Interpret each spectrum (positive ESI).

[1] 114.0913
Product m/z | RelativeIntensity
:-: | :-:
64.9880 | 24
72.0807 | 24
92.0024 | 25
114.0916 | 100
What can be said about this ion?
Likely formula C6H11NO ([M+H]+, ion C6H12NO+). RT = 19.3 min Collision energy 53.

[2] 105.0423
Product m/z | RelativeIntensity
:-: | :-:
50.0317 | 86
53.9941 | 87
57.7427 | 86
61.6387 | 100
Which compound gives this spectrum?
Composition C4H6N2Na+; not identified further. This ion alone may not settle the call. Much of the strong signal is not assigned to this ion. RT = 19.3 min Collision energy 53.

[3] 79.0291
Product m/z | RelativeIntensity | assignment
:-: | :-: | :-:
50.2918 | 4 | 
50.4142 | 4 | 
52.0186 | 100 | C3H2N+
63.9979 | 17 | 
Which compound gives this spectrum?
Likely formula C4H2N2 ([M+H]+, ion C4H3N2+). Confidence 0.93. RT = 19.4 min Collision energy 53.
Structure candidates for C4H2N2 [M+H]+, most likely first: 21% fumaronitrile, N#CC=CC#N; 79% something else

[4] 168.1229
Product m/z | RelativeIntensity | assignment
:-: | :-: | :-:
89.0596 | 100 | C4H9O2+
91.0476 | 37 | 
92.0020 | 38 | 
151.0966 | 56 | C6H15O4+
Identity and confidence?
[M+NH4]+ of C6H14O4; a weak lead is Triethylene glycol, OCCOCCOCCO or something close to it. Class: Organooxygen compounds. Confidence 0.52. RT = 19.4 min Collision energy 53.
Structure candidates for C6H14O4 [M+NH4]+, most likely first: 43% Triethylene glycol, OCCOCCOCCO; 57% something else

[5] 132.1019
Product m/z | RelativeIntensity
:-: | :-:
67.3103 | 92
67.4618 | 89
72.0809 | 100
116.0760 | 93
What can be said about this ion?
Composition C6H14NO2+; not identified further. A better scan would help confirm this. Much of the strong signal is not assigned to this ion. RT = 19.4 min Collision energy 53.

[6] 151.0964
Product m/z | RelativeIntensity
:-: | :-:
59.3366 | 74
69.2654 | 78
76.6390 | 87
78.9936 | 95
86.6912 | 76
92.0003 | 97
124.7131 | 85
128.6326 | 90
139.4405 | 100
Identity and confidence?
Best ion formula, uncertain: C6H15O4+. A better scan would help confirm this. Much of the strong signal is not assigned to this ion. RT = 19.4 min Collision energy 53.

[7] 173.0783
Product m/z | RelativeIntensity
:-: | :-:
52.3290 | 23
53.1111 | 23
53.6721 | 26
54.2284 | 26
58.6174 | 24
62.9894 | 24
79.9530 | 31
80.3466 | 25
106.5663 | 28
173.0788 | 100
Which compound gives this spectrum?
Composition C6H14NaO4+; not identified further. This ion alone may not settle the call. Much of the strong signal is not assigned to this ion. RT = 19.4 min Collision energy 53.

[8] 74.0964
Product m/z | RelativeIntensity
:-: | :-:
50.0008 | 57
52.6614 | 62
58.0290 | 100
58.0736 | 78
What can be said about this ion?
Best ion formula, uncertain: C4H12N+. A better scan would help confirm this. Much of the strong signal is not assigned to this ion. RT = 19.4 min Collision energy 53.

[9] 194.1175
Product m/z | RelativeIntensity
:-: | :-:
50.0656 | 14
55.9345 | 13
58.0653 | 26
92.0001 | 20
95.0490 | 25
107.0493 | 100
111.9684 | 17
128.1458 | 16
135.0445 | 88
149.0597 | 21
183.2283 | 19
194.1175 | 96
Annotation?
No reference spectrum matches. No confident formula. Neutral losses: C2H7N to 149.0597, C3H9N to 135.0445. RT = 19.4 min Collision energy 53.

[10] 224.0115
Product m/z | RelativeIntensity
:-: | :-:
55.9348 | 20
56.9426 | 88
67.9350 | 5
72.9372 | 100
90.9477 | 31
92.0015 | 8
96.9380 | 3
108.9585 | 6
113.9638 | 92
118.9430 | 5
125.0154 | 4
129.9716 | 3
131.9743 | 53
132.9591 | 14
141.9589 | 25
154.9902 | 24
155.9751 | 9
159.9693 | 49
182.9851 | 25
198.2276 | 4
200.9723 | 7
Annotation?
Reads as inorganic or metal-containing ion. Confidence 0.80. The spectrum may be mixed. RT = 19.4 min Collision energy 53.

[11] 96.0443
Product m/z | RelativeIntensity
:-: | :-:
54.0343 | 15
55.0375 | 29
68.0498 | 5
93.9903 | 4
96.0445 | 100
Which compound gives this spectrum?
Composition C5H6NO+; not identified further. May be an in-source fragment. The spectrum may be mixed. RT = 19.5 min Collision energy 53.

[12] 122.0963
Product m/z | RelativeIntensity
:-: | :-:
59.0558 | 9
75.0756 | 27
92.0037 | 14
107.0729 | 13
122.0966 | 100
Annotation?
Composition C8H12N+; not identified further. A better scan would help confirm this. The spectrum may be mixed. RT = 19.5 min Collision energy 53.

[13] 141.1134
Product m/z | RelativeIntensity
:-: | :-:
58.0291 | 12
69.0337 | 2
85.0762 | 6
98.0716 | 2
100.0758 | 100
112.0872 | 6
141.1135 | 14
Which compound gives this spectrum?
Composition C6H13N4+; not identified further. RT = 19.5 min Collision energy 53.

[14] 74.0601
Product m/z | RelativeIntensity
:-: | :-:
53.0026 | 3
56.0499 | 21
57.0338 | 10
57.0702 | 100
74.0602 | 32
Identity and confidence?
Likely formula C3H7NO ([M+H]+, ion C3H8NO+). The spectrum may be mixed. RT = 19.5 min Collision energy 53.

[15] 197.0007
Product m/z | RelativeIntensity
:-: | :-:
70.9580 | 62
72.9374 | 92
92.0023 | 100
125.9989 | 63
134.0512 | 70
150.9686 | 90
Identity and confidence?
Reads as inorganic or metal-containing ion. A better scan would help confirm this. Confidence 0.78. RT = 19.5 min Collision energy 53.

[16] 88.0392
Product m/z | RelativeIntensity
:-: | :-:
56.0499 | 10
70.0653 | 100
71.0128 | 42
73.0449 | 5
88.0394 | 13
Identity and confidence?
Composition C3H6NO2+; not identified further. The spectrum may be mixed. RT = 19.5 min Collision energy 53.

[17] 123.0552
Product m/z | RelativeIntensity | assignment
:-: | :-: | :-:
62.9245 | 13 | 
74.8747 | 15 | 
78.0336 | 17 | C5H4N+
80.0496 | 36 | C5H6N+
81.0718 | 15 | 
95.0602 | 19 | C5H7N2+
96.0446 | 26 | C5H6NO+
123.0554 | 100 | C6H7N2O+ precursor
Best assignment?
Tentatively Isonicotinamide, NC(=O)c1ccncc1 (C6H6N2O, [M+H]+). Confidence 0.51. RT = 19.5 min Collision energy 53.
Structure candidates for C6H6N2O [M+H]+, most likely first: 51% Isonicotinamide, NC(=O)c1ccncc1; 28% Nicotinamide, NC(=O)c1cccnc1; 21% something else

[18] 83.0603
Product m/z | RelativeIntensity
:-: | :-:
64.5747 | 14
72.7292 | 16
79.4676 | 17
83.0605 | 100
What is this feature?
Composition C4H7N2+; not identified further. A better scan would help confirm this. RT = 19.6 min Collision energy 53.

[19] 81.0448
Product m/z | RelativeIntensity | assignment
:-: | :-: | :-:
53.9978 | 31 | 
54.0342 | 100 | C3H4N+
81.0448 | 55 | C4H5N2+ precursor
Best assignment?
Likely formula C4H4N2 ([M+H]+, ion C4H5N2+). Confidence 0.88. RT = 19.6 min Collision energy 53.
Structure candidates for C4H4N2 [M+H]+, most likely first: 29% Pyrimidine, c1cncnc1; 7% Pyridazine, c1ccnnc1; 7% Pyrazine, c1cnccn1; 57% something else

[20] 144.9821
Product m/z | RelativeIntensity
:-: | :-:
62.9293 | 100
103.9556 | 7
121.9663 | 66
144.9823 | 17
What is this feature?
Reads as inorganic or metal-containing ion. Confidence 0.80. RT = 19.6 min Collision energy 53.

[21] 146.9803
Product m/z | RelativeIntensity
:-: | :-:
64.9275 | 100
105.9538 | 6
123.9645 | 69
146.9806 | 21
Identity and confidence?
Reads as inorganic or metal-containing ion. Confidence 0.80. RT = 19.6 min Collision energy 53.

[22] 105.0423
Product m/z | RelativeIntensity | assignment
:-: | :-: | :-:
53.3259 | 6 | 
55.3280 | 6 | 
62.0802 | 7 | 
64.0160 | 100 | C2H3NNa+
64.0907 | 8 | 
64.1803 | 6 | 
100.2896 | 7 | 
Which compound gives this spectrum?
Best ion formula, uncertain: C4H6N2Na+. A better scan would help confirm this. Confidence 0.72. RT = 19.6 min Collision energy 53.

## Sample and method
Acquired on: Thermo Q Exactive Orbitrap
Run type: blank
Title: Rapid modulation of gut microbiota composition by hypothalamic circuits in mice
